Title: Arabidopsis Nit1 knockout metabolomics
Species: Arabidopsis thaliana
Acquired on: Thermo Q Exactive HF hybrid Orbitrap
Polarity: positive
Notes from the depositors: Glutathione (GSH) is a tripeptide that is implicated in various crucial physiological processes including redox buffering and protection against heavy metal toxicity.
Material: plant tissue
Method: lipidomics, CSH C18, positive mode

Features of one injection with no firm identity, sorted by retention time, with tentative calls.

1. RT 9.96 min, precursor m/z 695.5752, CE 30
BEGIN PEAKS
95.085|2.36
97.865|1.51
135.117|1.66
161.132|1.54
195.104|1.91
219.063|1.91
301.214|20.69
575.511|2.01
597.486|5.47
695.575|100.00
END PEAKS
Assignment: A weak lead: CE 20:4, C47H76O2, [M+Na]+. This ion alone may not settle the call. Estimated probability 0.68.
Peaks: 95.085 C7H11+ | 135.117 C10H15+ | 161.132 C12H17+ | 301.214 C18H30NaO2+ | 695.575 C47H76NaO2+ (precursor)

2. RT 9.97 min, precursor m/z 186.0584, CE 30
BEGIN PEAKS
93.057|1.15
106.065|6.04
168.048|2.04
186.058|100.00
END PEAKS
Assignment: Best ion formula, uncertain: C8H12NO2S+. The call may need more than this one scan. Estimated probability 0.82.
Peaks: 93.057 C6H7N+• | 106.065 C7H8N+ (CH4O2S lost) | 168.048 C8H10NOS+ (H2O lost) | 186.058 C8H12NO2S+ (precursor)

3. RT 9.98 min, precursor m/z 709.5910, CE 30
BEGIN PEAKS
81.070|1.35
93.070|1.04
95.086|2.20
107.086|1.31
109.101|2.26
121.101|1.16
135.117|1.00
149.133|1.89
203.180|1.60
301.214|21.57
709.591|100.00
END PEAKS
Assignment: Ion C48H78NaO2+, likely [M+Na]+ of C48H78O2; structure open. This ion alone may not settle the call. Estimated probability 0.85.
Peaks: 81.070 C6H9+ | 93.070 C7H9+ | 95.086 C7H11+ | 107.086 C8H11+ | 109.101 C8H13+ | 135.117 C10H15+ | 149.133 C11H17+ | 203.180 C15H23+ | 301.214 C18H30NaO2+ | 709.591 C48H78NaO2+ (precursor)

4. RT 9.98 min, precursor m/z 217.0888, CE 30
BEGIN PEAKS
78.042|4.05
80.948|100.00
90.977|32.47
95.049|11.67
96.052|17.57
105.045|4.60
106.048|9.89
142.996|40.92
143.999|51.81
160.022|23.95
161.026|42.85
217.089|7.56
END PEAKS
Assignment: Neutral losses: C4H8 to 161.026. Small ions: 95.049 C6H7O+.

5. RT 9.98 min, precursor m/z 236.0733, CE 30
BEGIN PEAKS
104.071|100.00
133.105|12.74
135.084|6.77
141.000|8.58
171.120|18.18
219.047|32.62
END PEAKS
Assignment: Neutral losses: NH3 to 219.047. Small ions: 104.071 C4H10NO2+.

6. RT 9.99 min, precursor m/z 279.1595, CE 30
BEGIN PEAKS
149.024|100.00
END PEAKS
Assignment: [M+H]+ of C16H22O4; a weak lead is Dibutyl phthalate, CCCCOC(=O)c1ccccc1C(=O)OCCCC or something close to it. Class: Benzene and substituted derivatives. Estimated probability 0.59.
Peaks: 149.024 C8H5O3+
Possible structures for C16H22O4 [M+H]+ (probability): Dibutyl phthalate, CCCCOC(=O)c1ccccc1C(=O)OCCCC 0.44 | Diisobutyl phthalate, CC(C)COC(=O)c1ccccc1C(=O)OCC(C)C 0.07 | Octyl hydrogen phthalate, CCCCCCCCOC(=O)c1ccccc1C(=O)O 0.05 | something else 0.44

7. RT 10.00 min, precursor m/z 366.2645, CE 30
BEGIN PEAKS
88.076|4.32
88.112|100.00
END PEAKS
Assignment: Best ion formula, uncertain: C21H36NO4+. Estimated probability 0.66.
Peaks: 88.076 C4H10NO+ | 88.112 C5H14N+

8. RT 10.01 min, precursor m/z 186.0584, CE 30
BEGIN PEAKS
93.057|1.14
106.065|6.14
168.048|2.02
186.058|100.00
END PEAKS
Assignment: Best ion formula, uncertain: C8H12NO2S+. The call may need more than this one scan. Estimated probability 0.82.
Peaks: 93.057 C6H7N+• | 106.065 C7H8N+ (CH4O2S lost) | 168.048 C8H10NOS+ (H2O lost) | 186.058 C8H12NO2S+ (precursor)
